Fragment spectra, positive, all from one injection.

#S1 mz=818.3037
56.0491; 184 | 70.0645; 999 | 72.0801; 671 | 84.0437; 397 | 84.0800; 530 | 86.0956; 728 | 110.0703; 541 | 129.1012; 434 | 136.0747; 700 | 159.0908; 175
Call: By mass alone: 159.0908 C10H11N2+, 136.0747 C8H10NO+, 129.1012 C6H13N2O+, 110.0703 C5H8N3+, 86.0956 C5H12N+, 84.0800 C5H10N+, 84.0437 C4H6NO+, 72.0801 C4H10N+, 70.0645 C4H8N+, 56.0491 C3H6N+. Possible markers: 159.0908 (tryptophan immonium), 136.0747 (tyrosine immonium), 110.0703 (histidine immonium). Elutes at 12.1 min.

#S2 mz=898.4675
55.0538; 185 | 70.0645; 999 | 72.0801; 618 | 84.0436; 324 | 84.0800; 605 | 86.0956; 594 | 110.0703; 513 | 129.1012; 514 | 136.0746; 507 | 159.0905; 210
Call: By mass alone: 159.0905 C10H11N2+, 136.0746 C8H10NO+, 129.1012 C6H13N2O+, 110.0703 C5H8N3+, 86.0956 C5H12N+, 84.0800 C5H10N+, 84.0436 C4H6NO+, 72.0801 C4H10N+, 70.0645 C4H8N+, 55.0538 C4H7+. Possible markers: 159.0905 (tryptophan immonium), 136.0746 (tyrosine immonium), 110.0703 (histidine immonium). Elutes at 12.1 min.

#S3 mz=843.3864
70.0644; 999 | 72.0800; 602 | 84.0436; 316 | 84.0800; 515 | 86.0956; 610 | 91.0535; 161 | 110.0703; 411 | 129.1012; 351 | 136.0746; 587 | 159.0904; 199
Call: By mass alone: 159.0904 C10H11N2+, 136.0746 C8H10NO+, 129.1012 C6H13N2O+, 110.0703 C5H8N3+, 91.0535 C7H7+, 86.0956 C5H12N+, 84.0800 C5H10N+, 84.0436 C4H6NO+, 72.0800 C4H10N+, 70.0644 C4H8N+. Possible markers: 159.0904 (tryptophan immonium), 136.0746 (tyrosine immonium), 110.0703 (histidine immonium). Elutes at 12.1 min.

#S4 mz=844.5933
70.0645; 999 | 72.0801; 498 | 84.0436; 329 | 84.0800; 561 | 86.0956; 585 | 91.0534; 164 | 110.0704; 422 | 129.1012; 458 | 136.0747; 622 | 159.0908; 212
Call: By mass alone: 159.0908 C10H11N2+, 136.0747 C8H10NO+, 129.1012 C6H13N2O+, 110.0704 C5H8N3+, 91.0534 C7H7+, 86.0956 C5H12N+, 84.0800 C5H10N+, 84.0436 C4H6NO+, 72.0801 C4H10N+, 70.0645 C4H8N+. Possible markers: 159.0908 (tryptophan immonium), 136.0747 (tyrosine immonium), 110.0704 (histidine immonium). Elutes at 12.1 min.

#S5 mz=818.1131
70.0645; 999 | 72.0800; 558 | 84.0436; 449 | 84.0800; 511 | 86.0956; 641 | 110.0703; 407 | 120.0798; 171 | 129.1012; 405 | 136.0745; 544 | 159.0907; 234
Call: By mass alone: 159.0907 C10H11N2+, 136.0745 C8H10NO+, 129.1012 C6H13N2O+, 120.0798 C8H10N+, 110.0703 C5H8N3+, 86.0956 C5H12N+, 84.0800 C5H10N+, 84.0436 C4H6NO+, 72.0800 C4H10N+, 70.0645 C4H8N+. Possible markers: 159.0907 (tryptophan immonium), 136.0745 (tyrosine immonium), 120.0798 (phenylalanine immonium). Elutes at 12.1 min.

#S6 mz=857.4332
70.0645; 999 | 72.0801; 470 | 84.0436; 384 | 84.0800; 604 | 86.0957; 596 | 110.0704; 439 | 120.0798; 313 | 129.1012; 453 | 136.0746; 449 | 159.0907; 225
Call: By mass alone: 159.0907 C10H11N2+, 136.0746 C8H10NO+, 129.1012 C6H13N2O+, 120.0798 C8H10N+, 110.0704 C5H8N3+, 86.0957 C5H12N+, 84.0800 C5H10N+, 84.0436 C4H6NO+, 72.0801 C4H10N+, 70.0645 C4H8N+. Possible markers: 159.0907 (tryptophan immonium), 136.0746 (tyrosine immonium), 120.0798 (phenylalanine immonium). Elutes at 12.1 min.

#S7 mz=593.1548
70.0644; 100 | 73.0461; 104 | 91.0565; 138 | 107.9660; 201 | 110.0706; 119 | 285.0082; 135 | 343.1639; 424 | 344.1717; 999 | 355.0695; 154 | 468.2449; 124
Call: By mass alone: 110.0706 C5H8N3+, 70.0644 C4H8N+. Elutes at 12.2 min.

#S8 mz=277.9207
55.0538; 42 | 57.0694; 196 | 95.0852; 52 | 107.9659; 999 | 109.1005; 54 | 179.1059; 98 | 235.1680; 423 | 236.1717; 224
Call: By mass alone: 57.0694 C4H9+. Elutes at 12.2 min.

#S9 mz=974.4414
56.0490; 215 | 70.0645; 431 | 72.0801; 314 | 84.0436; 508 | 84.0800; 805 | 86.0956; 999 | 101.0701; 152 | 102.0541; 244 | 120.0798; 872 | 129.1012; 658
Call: By mass alone: 129.1012 C6H13N2O+, 120.0798 C8H10N+, 102.0541 C4H8NO2+, 101.0701 C4H9N2O+, 86.0956 C5H12N+, 84.0800 C5H10N+, 84.0436 C4H6NO+, 72.0801 C4H10N+, 70.0645 C4H8N+, 56.0490 C3H6N+. Possible markers: 120.0798 (phenylalanine immonium), 86.0956 (leucine or isoleucine immonium), 84.0800 (lysine or pipecolate immonium). Elutes at 12.2 min.

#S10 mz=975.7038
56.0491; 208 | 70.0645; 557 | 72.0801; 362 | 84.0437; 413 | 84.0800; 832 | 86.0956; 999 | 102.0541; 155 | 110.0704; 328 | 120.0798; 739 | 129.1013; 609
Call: By mass alone: 129.1013 C6H13N2O+, 120.0798 C8H10N+, 110.0704 C5H8N3+, 102.0541 C4H8NO2+, 86.0956 C5H12N+, 84.0800 C5H10N+, 84.0437 C4H6NO+, 72.0801 C4H10N+, 70.0645 C4H8N+, 56.0491 C3H6N+. Possible markers: 120.0798 (phenylalanine immonium), 110.0704 (histidine immonium), 86.0956 (leucine or isoleucine immonium). Elutes at 12.2 min.

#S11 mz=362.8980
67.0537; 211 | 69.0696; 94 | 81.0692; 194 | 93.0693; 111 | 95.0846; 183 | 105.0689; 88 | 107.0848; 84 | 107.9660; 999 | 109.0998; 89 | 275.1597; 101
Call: Probably not a sample metabolite as such: salt cluster ion, N4O12Na5+. A better scan would help confirm this. Elutes at 12.2 min.

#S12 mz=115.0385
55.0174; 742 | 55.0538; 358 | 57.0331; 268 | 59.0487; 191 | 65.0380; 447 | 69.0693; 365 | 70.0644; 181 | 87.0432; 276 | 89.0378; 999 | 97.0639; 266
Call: Losses from the precursor: CO to 87.0432, C2H4O2 to 55.0174. By mass alone: 87.0432 C4H7O2+, 65.0380 C5H5+, 59.0487 C3H7O+, 57.0331 C3H5O+, 55.0538 C4H7+, 55.0174 C3H3O+. Elutes at 12.2 min.

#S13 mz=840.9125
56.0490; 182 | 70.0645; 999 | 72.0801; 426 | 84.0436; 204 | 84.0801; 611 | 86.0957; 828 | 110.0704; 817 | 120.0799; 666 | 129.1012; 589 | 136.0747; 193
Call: By mass alone: 136.0747 C8H10NO+, 129.1012 C6H13N2O+, 120.0799 C8H10N+, 110.0704 C5H8N3+, 86.0957 C5H12N+, 84.0801 C5H10N+, 84.0436 C4H6NO+, 72.0801 C4H10N+, 70.0645 C4H8N+, 56.0490 C3H6N+. Possible markers: 136.0747 (tyrosine immonium), 120.0799 (phenylalanine immonium), 110.0704 (histidine immonium). Elutes at 12.2 min.

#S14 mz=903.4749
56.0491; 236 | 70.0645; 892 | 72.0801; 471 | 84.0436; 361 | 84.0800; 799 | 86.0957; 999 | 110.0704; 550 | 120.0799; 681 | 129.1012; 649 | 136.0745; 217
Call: By mass alone: 136.0745 C8H10NO+, 129.1012 C6H13N2O+, 120.0799 C8H10N+, 110.0704 C5H8N3+, 86.0957 C5H12N+, 84.0800 C5H10N+, 84.0436 C4H6NO+, 72.0801 C4H10N+, 70.0645 C4H8N+, 56.0491 C3H6N+. Possible markers: 136.0745 (tyrosine immonium), 120.0799 (phenylalanine immonium), 110.0704 (histidine immonium). Elutes at 12.3 min.

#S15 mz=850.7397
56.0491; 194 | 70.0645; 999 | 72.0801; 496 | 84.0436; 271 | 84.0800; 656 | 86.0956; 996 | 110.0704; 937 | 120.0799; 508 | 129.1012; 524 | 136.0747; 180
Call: By mass alone: 136.0747 C8H10NO+, 129.1012 C6H13N2O+, 120.0799 C8H10N+, 110.0704 C5H8N3+, 86.0956 C5H12N+, 84.0800 C5H10N+, 84.0436 C4H6NO+, 72.0801 C4H10N+, 70.0645 C4H8N+, 56.0491 C3H6N+. Possible markers: 136.0747 (tyrosine immonium), 120.0799 (phenylalanine immonium), 110.0704 (histidine immonium). Elutes at 12.3 min.

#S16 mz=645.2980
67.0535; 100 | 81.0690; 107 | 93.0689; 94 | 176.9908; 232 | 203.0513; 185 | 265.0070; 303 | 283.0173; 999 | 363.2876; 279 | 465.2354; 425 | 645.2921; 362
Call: Losses from the precursor: C6H12O6 to 465.2354. By mass alone: 93.0689 C7H9+, 81.0690 C6H9+, 67.0535 C5H7+. Elutes at 12.3 min.

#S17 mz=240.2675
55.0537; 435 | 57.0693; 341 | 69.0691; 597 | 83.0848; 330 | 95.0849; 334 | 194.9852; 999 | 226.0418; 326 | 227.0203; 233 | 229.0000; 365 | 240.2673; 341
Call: Tentative composition C16H34N+. Elutes at 12.4 min.
Peaks:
  240.2673 precursor
  95.0849 C7H11+
  83.0848 C6H11+
  69.0691 C5H9+
  57.0693 C4H9+
  55.0537 C4H7+
Ranked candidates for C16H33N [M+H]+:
  hexadec-9-en-1-amine, CCCCCCC=CCCCCCCCCN: 16%
  hexadec-7-en-1-amine, CCCCCCCCC=CCCCCCCN: 12%
  haliclorensin C, CC1CCCCCCCCCCCCCNC1: 6%
  other: 66%

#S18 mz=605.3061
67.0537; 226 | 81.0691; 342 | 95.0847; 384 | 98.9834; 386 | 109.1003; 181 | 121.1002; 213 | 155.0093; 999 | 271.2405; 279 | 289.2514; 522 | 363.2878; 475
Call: Tentative composition C29H50O11P+. Elutes at 12.4 min.
Peaks:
  363.2878 C23H39O3+
  289.2514 C20H33O+
  271.2405 C20H31+
  155.0093 C3H8O5P+
  121.1002 C9H13+
  109.1003 C8H13+
  98.9834 H4O4P+
  95.0847 C7H11+
  81.0691 C6H9+
  67.0537 C5H7+

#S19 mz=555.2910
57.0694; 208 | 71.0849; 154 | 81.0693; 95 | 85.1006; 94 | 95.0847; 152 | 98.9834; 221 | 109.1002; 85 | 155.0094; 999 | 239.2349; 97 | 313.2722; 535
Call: Likely the lipid LPI 16:0 (C25H49O12P, [M+H-H2O]+). Elutes at 12.5 min.
Peaks:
  313.2722 C19H37O3+
  239.2349 C16H31O+
  155.0094 C3H8O5P+
  109.1002 C8H13+
  98.9834 H4O4P+
  95.0847 C7H11+
  85.1006 C6H13+
  81.0693 C6H9+
  71.0849 C5H11+
  57.0694 C4H9+

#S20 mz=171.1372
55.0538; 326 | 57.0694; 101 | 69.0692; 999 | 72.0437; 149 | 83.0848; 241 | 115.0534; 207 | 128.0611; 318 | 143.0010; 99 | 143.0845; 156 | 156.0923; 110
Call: C10H19O2+; most likely C10H18O2 as [M+H]+. No structure assigned. Elutes at 12.5 min.
Peaks:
  83.0848 C6H11+
  69.0692 C5H9+
  57.0694 C4H9+
  55.0538 C4H7+

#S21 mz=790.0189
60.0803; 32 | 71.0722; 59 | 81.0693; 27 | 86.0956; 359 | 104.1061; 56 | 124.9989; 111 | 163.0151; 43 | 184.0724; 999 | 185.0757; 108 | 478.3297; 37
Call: By mass alone: 104.1061 C5H14NO+, 86.0956 C5H12N+. Elutes at 12.6 min.

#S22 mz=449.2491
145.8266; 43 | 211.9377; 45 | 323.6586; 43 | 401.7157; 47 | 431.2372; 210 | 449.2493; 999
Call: Tentative composition C23H38NaO7+. Elutes at 12.6 min.
Peaks:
  449.2493 precursor
  431.2372 C23H36NaO6+

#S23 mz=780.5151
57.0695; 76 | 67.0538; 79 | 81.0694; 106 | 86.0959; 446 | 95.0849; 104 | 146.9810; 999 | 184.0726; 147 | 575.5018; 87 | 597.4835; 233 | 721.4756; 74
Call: By mass alone: 95.0849 C7H11+, 86.0959 C5H12N+, 81.0694 C6H9+, 67.0538 C5H7+, 57.0695 C4H9+. Elutes at 12.7 min.

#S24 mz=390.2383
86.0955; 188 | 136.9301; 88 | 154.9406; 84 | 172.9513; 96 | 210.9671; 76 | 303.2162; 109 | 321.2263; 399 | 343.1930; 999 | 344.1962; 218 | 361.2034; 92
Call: By mass alone: 86.0955 C5H12N+. Elutes at 12.7 min.

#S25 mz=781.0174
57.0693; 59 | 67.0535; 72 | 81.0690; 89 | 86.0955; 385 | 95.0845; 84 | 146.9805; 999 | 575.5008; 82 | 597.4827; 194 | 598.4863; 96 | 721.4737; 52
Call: By mass alone: 95.0845 C7H11+, 86.0955 C5H12N+, 81.0690 C6H9+, 67.0535 C5H7+, 57.0693 C4H9+. Elutes at 12.7 min.

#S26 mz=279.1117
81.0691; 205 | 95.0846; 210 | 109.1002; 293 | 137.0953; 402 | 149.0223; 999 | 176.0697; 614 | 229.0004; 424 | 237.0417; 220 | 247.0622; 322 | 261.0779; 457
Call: By mass alone: 137.0953 C9H13O+, 109.1002 C8H13+, 95.0846 C7H11+, 81.0691 C6H9+. Elutes at 12.7 min.

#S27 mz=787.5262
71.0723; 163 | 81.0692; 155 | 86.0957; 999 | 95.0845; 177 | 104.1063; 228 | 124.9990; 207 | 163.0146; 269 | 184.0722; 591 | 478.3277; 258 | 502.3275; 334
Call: A weak lead: PC 34:4;O2, C42H76NO10P, [M+H]+. The selected precursor is its M+1 isotope peak. Elutes at 12.7 min.

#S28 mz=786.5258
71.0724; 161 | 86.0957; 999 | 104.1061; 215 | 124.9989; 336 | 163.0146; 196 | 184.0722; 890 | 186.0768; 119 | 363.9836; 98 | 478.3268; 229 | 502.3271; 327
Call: Likely the lipid PC 34:4;O2 (C42H76NO10P, [M+H]+). Elutes at 12.7 min.
Peaks:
  502.3271 C26H49NO6P+
  478.3268 C24H49NO6P+
  184.0722 C5H15NO4P+
  163.0146 C5H8O4P+
  124.9989 C2H6O4P+
  104.1061 C5H14NO+
  86.0957 C5H12N+

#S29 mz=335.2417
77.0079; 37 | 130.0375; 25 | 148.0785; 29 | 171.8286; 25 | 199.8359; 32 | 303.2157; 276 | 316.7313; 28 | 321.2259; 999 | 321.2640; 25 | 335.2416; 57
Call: Tentative formulas, best first: C17H35O6+ (53% of fragment height). If right, neutral C17H34O6, [M+H]+. Assuming C17H35O6+: fragments: 321.2259 C16H33O6+, 303.2157 C16H31O5+. Losses from the precursor: CH4O to 303.2157. Elutes at 12.8 min.

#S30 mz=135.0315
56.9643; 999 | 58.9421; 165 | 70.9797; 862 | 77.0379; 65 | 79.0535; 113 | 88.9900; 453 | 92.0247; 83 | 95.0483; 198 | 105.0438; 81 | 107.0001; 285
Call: Losses from the precursor: C2H4 to 107.0001, C2H6O to 88.9900. By mass alone: 77.0379 C6H5+. Elutes at 12.8 min.

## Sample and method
Acquired on: Orbitrap Fusion Lumos
Study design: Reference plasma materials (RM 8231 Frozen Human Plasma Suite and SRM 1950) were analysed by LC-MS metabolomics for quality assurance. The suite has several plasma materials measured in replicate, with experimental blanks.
This injection: run type: blank; method: C18 HSS T3, positive mode
Data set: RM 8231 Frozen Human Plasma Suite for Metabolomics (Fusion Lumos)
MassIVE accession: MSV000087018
